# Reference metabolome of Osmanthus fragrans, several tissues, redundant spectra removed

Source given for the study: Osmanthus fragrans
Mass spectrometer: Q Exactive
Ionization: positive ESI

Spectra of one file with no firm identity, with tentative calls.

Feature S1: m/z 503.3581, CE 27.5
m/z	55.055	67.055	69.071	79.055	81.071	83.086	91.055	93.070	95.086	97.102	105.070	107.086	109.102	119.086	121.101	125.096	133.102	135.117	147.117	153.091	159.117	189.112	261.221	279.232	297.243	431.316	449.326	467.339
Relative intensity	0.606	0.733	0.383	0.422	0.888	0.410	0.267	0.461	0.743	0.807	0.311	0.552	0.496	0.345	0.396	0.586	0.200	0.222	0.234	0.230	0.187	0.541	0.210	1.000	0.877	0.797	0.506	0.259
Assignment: Likely formula C27H50O8 ([M+H]+, ion C27H51O8+). Confidence 0.73.
Peaks: 467.339: C27H47O6+ (loss of 2 H2O) | 449.326: C27H45O5+ (loss of 3 H2O) | 431.316: C27H43O4+ (loss of H8O4) | 297.243: C18H33O3+ | 279.232: C18H31O2+ | 261.221: C18H29O+ | 189.112: C9H17O4+ | 159.117: C12H15+ | 153.091: C9H13O2+ | 147.117: C11H15+ | 135.117: C10H15+ | 133.102: C10H13+ | 125.096: C8H13O+ | 121.101: C9H13+ | 119.086: C9H11+ | 109.102: C8H13+ | 107.086: C8H11+ | 105.070: C8H9+ | 97.102: C7H13+ | 95.086: C7H11+ | 93.070: C7H9+ | 91.055: C7H7+ | 83.086: C6H11+ | 81.071: C6H9+ | 79.055: C6H7+ | 69.071: C5H9+ | 67.055: C5H7+ | 55.055: C4H7+

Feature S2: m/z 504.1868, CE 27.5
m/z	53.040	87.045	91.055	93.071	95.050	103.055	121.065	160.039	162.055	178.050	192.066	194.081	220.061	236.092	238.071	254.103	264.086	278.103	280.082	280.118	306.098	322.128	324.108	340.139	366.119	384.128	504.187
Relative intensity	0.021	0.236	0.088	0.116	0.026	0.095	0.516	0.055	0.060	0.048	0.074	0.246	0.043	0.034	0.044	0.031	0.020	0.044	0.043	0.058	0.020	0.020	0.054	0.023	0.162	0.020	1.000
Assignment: Ion formula probably C25H30NO10+. Confidence 0.80.
Peaks: 504.187: C25H30NO10+ (precursor) | 366.119: C17H20NO8+ | 340.139: C16H22NO7+ | 324.108: C15H18NO7+ | 280.118: C14H18NO5+ | 280.082: C13H14NO6+ | 278.103: C14H16NO5+ | 254.103: C12H16NO5+ | 238.071: C11H12NO5+ | 236.092: C12H14NO4+ | 220.061: C11H10NO4+ | 194.081: C10H12NO3+ | 192.066: C10H10NO3+ | 178.050: C9H8NO3+ | 162.055: C9H8NO2+ | 160.039: C9H6NO2+ | 121.065: C8H9O+ | 103.055: C8H7+ | 95.050: C6H7O+ | 93.071: C7H9+ | 91.055: C7H7+ | 87.045: C4H7O2+ | 53.040: C4H5+

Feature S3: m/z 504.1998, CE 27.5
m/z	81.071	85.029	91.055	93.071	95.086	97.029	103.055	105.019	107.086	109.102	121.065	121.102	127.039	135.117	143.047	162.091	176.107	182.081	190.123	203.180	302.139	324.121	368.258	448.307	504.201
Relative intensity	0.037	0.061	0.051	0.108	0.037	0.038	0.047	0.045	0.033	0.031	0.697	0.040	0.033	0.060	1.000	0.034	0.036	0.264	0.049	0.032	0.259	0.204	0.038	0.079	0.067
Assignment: Low-mass fragments fit 135.117 C10H15+, 121.065 C8H9O+, 93.071 C7H9+, 91.055 C7H7+. Formula candidates: C22H35NO10P+, score 0.35; C27H31NNaO7+, score 0.20.

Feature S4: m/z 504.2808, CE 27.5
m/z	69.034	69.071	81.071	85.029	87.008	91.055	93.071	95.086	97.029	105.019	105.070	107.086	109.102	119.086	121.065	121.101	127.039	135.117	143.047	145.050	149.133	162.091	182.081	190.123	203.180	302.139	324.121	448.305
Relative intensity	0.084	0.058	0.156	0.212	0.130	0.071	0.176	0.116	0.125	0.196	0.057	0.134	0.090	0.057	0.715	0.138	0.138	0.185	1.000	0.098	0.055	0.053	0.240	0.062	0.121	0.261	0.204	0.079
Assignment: Ion formula probably C24H42NO10+. The call may need more than this one scan. Confidence 0.71.
Peaks: 203.180: C15H23+ | 190.123: C12H16NO+ | 182.081: C9H12NO3+ | 162.091: C10H12NO+ | 149.133: C11H17+ | 135.117: C10H15+ | 127.039: C6H7O3+ | 121.101: C9H13+ | 121.065: C8H9O+ | 119.086: C9H11+ | 109.102: C8H13+ | 107.086: C8H11+ | 105.070: C8H9+ | 105.019: C3H5O4+ | 97.029: C5H5O2+ | 95.086: C7H11+ | 93.071: C7H9+ | 91.055: C7H7+ | 87.008: C3H3O3+ | 85.029: C4H5O2+ | 81.071: C6H9+ | 69.071: C5H9+ | 69.034: C4H5O+

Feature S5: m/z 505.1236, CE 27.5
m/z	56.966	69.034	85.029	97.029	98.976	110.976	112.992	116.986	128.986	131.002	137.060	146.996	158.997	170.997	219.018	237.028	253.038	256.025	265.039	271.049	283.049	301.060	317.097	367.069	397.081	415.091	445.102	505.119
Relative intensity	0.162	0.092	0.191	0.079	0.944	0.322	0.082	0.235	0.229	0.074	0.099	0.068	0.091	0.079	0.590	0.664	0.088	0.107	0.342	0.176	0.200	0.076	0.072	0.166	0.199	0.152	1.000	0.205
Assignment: Likely calcium adduct ion: CaC16H32NO12Cl+. Confidence 0.59.

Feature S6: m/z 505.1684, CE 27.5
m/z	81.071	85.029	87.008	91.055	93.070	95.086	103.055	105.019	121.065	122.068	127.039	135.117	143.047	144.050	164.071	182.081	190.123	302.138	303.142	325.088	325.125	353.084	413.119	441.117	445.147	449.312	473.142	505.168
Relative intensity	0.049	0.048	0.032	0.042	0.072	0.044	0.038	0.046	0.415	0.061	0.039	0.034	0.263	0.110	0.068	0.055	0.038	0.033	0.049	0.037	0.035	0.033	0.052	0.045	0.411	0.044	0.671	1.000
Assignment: Likely formula C23H30O11 ([M+Na]+, ion C23H30NaO11+). Confidence 0.84.
Peaks: 505.168: C23H30NaO11+ (precursor) | 473.142: C22H26NaO10+ (loss of CH4O) | 445.147: C21H26NaO9+ (loss of C2H4O2) | 353.084: C14H18NaO9+ | 303.142: C12H24NaO7+ | 143.047: C8H8NaO+ | 135.117: C10H15+ | 127.039: C6H7O3+ | 121.065: C8H9O+ | 105.019: C3H5O4+ | 103.055: C8H7+ | 95.086: C7H11+ | 93.070: C7H9+ | 91.055: C7H7+ | 87.008: C3H3O3+ | 85.029: C4H5O2+ | 81.071: C6H9+

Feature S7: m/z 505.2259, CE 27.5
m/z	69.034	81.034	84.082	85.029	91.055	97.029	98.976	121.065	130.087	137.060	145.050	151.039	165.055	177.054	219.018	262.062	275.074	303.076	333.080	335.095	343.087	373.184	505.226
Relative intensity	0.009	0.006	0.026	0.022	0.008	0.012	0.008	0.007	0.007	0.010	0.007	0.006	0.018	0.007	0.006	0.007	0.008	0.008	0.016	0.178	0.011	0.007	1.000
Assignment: Low-mass fragments fit 97.029 C5H5O2+, 84.082 C5H10N+, 69.034 C4H5O+.

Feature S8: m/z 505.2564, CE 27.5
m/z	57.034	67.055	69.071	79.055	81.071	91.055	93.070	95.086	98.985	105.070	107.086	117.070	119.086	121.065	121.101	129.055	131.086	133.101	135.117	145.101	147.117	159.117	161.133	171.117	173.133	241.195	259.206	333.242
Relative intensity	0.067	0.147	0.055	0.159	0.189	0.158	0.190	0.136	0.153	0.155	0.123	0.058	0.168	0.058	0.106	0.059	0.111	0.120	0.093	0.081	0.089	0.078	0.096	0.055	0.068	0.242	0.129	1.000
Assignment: Probably LPG 18:4, C24H41O9P, as [M+H]+. Confidence 0.83.
Peaks: 333.242: C21H33O3+ | 259.206: C18H27O+ | 241.195: C18H25+ | 173.133: C13H17+ | 171.117: C13H15+ | 161.133: C12H17+ | 159.117: C12H15+ | 147.117: C11H15+ | 145.101: C11H13+ | 135.117: C10H15+ | 133.101: C10H13+ | 131.086: C10H11+ | 129.055: C6H9O3+ | 121.101: C9H13+ | 121.065: C8H9O+ | 119.086: C9H11+ | 117.070: C9H9+ | 107.086: C8H11+ | 105.070: C8H9+ | 98.985: H4O4P+ | 95.086: C7H11+ | 93.070: C7H9+ | 91.055: C7H7+ | 81.071: C6H9+ | 79.055: C6H7+ | 69.071: C5H9+ | 67.055: C5H7+ | 57.034: C3H5O+

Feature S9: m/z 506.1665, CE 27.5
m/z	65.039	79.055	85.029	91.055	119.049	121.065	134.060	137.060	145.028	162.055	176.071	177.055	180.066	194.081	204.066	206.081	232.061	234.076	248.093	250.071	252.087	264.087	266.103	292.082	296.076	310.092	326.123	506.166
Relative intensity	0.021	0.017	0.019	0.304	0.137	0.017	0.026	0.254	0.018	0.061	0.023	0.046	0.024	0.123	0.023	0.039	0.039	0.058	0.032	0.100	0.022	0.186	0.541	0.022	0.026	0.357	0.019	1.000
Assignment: Ion formula probably C24H28NO11+. Confidence 0.70.
Peaks: 506.166: C24H28NO11+ (precursor) | 310.092: C14H16NO7+ | 296.076: C13H14NO7+ | 292.082: C14H14NO6+ | 266.103: C13H16NO5+ | 264.087: C13H14NO5+ | 252.087: C12H14NO5+ | 250.071: C12H12NO5+ | 248.093: C13H14NO4+ | 234.076: C12H12NO4+ | 232.061: C12H10NO4+ | 206.081: C11H12NO3+ | 204.066: C11H10NO3+ | 194.081: C10H12NO3+ | 180.066: C9H10NO3+ | 177.055: C10H9O3+ | 176.071: C10H10NO2+ | 162.055: C9H8NO2+ | 137.060: C8H9O2+ | 134.060: C8H8NO+ | 119.049: C8H7O+ | 91.055: C7H7+

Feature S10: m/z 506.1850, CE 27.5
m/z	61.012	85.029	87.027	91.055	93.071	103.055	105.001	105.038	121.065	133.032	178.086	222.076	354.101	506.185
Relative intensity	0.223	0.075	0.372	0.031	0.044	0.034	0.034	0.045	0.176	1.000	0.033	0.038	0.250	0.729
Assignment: Formula candidates: C25H32NO8S+, score 0.71. Assuming C25H32NO8S+: peaks explained: 354.101 C16H20NO6S+, 133.032 C5H9O2S+, 121.065 C8H9O+, 105.038 C4H9OS+, 93.071 C7H9+, 87.027 C4H7S+, 85.029 C4H5O2+, 61.012 C2H5S+.

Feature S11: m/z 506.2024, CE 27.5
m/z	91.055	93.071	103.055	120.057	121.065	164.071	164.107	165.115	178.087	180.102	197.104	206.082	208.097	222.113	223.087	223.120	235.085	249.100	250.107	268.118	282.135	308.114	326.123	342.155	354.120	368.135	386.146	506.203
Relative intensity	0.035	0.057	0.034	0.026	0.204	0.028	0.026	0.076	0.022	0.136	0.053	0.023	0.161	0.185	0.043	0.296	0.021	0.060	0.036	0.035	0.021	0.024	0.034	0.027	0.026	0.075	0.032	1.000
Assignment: Ion formula probably C25H32NO10+. Confidence 0.59.
Peaks: 506.203: C25H32NO10+ (precursor) | 386.146: C17H24NO9+ | 368.135: C17H22NO8+ | 354.120: C16H20NO8+ | 342.155: C16H24NO7+ | 308.114: C15H18NO6+ | 282.135: C14H20NO5+ | 250.107: C13H16NO4+ | 249.100: C13H15NO4+• | 223.120: C12H17NO3+• | 222.113: C12H16NO3+ | 208.097: C11H14NO3+ | 206.082: C11H12NO3+ | 197.104: C10H15NO3+• | 180.102: C10H14NO2+ | 178.087: C10H12NO2+ | 165.115: C10H15NO+• | 164.107: C10H14NO+ | 164.071: C9H10NO2+ | 121.065: C8H9O+ | 103.055: C8H7+ | 93.071: C7H9+ | 91.055: C7H7+

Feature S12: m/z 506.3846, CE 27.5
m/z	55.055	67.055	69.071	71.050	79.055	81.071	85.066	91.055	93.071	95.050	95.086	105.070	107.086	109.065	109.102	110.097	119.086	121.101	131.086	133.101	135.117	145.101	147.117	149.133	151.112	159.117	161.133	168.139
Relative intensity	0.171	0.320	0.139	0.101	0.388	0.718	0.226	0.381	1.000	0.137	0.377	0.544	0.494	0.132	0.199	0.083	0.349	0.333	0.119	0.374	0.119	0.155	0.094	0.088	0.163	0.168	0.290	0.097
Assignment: Likely formula C30H48O5 ([M+NH4]+, ion C30H52NO5+). Confidence 0.74.
Peaks: 168.139: C10H18NO+ | 161.133: C12H17+ | 159.117: C12H15+ | 151.112: C10H15O+ | 149.133: C11H17+ | 147.117: C11H15+ | 145.101: C11H13+ | 135.117: C10H15+ | 133.101: C10H13+ | 131.086: C10H11+ | 121.101: C9H13+ | 119.086: C9H11+ | 109.102: C8H13+ | 109.065: C7H9O+ | 107.086: C8H11+ | 105.070: C8H9+ | 95.086: C7H11+ | 95.050: C6H7O+ | 93.071: C7H9+ | 91.055: C7H7+ | 85.066: C5H9O+ | 81.071: C6H9+ | 79.055: C6H7+ | 71.050: C4H7O+ | 69.071: C5H9+ | 67.055: C5H7+ | 55.055: C4H7+

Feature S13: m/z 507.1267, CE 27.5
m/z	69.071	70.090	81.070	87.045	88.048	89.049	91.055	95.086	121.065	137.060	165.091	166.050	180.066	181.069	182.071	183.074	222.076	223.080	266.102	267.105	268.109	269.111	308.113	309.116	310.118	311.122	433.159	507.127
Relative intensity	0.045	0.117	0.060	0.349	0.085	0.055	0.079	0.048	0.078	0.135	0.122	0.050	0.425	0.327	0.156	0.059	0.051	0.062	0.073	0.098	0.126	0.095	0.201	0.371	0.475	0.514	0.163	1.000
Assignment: Low-mass fragments fit 121.065 C8H9O+, 95.086 C7H11+, 91.055 C7H7+, 87.045 C4H7O2+, 81.070 C6H9+. Often a marker: 91.055 (benzyl or tropylium); isomers are possible.

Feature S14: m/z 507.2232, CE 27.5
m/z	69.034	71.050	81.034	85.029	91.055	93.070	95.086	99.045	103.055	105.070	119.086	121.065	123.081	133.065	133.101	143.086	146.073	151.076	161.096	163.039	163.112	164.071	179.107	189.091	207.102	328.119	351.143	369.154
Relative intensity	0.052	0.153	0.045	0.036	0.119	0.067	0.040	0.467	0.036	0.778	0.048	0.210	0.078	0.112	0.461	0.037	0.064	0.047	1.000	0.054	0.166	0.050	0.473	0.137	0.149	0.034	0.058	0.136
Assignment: Ion formula probably C26H35O10+. Confidence 0.86.
Peaks: 369.154: C18H25O8+ | 207.102: C12H15O3+ | 189.091: C12H13O2+ | 179.107: C11H15O2+ | 163.112: C11H15O+ | 163.039: C9H7O3+ | 161.096: C11H13O+ | 151.076: C9H11O2+ | 133.101: C10H13+ | 133.065: C9H9O+ | 123.081: C8H11O+ | 121.065: C8H9O+ | 119.086: C9H11+ | 105.070: C8H9+ | 99.045: C5H7O2+ | 95.086: C7H11+ | 93.070: C7H9+ | 91.055: C7H7+ | 81.034: C5H5O+ | 71.050: C4H7O+ | 69.034: C4H5O+

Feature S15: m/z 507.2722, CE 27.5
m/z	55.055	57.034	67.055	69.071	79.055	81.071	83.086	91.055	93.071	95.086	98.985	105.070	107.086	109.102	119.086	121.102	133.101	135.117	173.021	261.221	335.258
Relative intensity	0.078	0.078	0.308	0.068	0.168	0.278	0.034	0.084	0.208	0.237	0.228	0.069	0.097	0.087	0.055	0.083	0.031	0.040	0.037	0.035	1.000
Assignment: Probably LPG 18:3, C24H43O9P, as [M+H]+. Confidence 0.89.
Peaks: 335.258: C21H35O3+ | 135.117: C10H15+ | 121.102: C9H13+ | 119.086: C9H11+ | 109.102: C8H13+ | 107.086: C8H11+ | 105.070: C8H9+ | 98.985: H4O4P+ | 95.086: C7H11+ | 93.071: C7H9+ | 91.055: C7H7+ | 81.071: C6H9+ | 79.055: C6H7+ | 69.071: C5H9+ | 67.055: C5H7+ | 57.034: C3H5O+ | 55.055: C4H7+

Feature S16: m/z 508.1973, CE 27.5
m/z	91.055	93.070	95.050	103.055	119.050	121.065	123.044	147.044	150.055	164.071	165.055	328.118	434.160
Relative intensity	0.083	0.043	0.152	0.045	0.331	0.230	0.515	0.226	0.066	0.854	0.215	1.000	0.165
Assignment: Formula candidates: C28H30NO8+, score 0.83. Assuming C28H30NO8+: peaks explained: 434.160 C25H24NO6+, 328.118 C18H18NO5+, 165.055 C9H9O3+, 164.071 C9H10NO2+, 150.055 C8H8NO2+, 147.044 C9H7O2+, 123.044 C7H7O2+, 121.065 C8H9O+, 119.050 C8H7O+, 103.055 C8H7+, 95.050 C6H7O+, 93.070 C7H9+, 91.055 C7H7+.

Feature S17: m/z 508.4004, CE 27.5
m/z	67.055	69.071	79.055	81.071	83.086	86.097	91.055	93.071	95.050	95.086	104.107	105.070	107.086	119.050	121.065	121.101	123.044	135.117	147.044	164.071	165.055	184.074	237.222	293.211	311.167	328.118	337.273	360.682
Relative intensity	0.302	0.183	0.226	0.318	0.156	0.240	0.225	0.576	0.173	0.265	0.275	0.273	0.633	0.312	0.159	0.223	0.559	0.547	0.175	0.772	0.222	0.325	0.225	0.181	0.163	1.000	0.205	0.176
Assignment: Low-mass fragments fit 135.117 C10H15+, 123.044 C7H7O2+, 121.101 C9H13+, 121.065 C8H9O+, 107.086 C8H11+, 105.070 C8H9+, 104.107 C5H14NO+, 95.050 C6H7O+, 93.071 C7H9+, 91.055 C7H7+, 83.086 C6H11+, 79.055 C6H7+. Often a marker: 104.107 (choline), 91.055 (benzyl or tropylium); isomers are possible.

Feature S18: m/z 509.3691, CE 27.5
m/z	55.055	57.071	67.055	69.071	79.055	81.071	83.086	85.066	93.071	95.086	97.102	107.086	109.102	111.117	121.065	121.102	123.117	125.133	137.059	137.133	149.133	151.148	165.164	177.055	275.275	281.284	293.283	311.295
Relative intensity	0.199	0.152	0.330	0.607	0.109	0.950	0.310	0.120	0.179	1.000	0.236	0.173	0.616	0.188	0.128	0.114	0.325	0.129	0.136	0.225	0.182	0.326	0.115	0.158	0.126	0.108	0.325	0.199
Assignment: Ion formula probably C26H53O9+. Confidence 0.58.
Peaks: 311.295: C20H39O2+ | 281.284: C19H37O+ | 177.055: C10H9O3+ | 165.164: C12H21+ | 151.148: C11H19+ | 149.133: C11H17+ | 137.133: C10H17+ | 137.059: C8H9O2+ | 125.133: C9H17+ | 123.117: C9H15+ | 121.102: C9H13+ | 121.065: C8H9O+ | 111.117: C8H15+ | 109.102: C8H13+ | 107.086: C8H11+ | 97.102: C7H13+ | 95.086: C7H11+ | 93.071: C7H9+ | 85.066: C5H9O+ | 83.086: C6H11+ | 81.071: C6H9+ | 79.055: C6H7+ | 69.071: C5H9+ | 67.055: C5H7+ | 57.071: C4H9+ | 55.055: C4H7+

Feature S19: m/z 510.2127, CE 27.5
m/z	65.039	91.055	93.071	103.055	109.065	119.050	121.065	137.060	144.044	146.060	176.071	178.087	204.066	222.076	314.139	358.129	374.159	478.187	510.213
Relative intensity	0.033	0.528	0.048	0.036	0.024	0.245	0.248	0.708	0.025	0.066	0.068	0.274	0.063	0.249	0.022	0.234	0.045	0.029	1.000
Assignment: Likely formula C28H31NO8 ([M+H]+, ion C28H32NO8+). Confidence 0.83.
Peaks: 510.213: C28H32NO8+ (precursor) | 478.187: C27H28NO7+ (loss of CH4O) | 358.129: C19H20NO6+ | 222.076: C11H12NO4+ | 204.066: C11H10NO3+ | 178.087: C10H12NO2+ | 176.071: C10H10NO2+ | 146.060: C9H8NO+ | 137.060: C8H9O2+ | 121.065: C8H9O+ | 119.050: C8H7O+ | 103.055: C8H7+ | 93.071: C7H9+ | 91.055: C7H7+ | 65.039: C5H5+
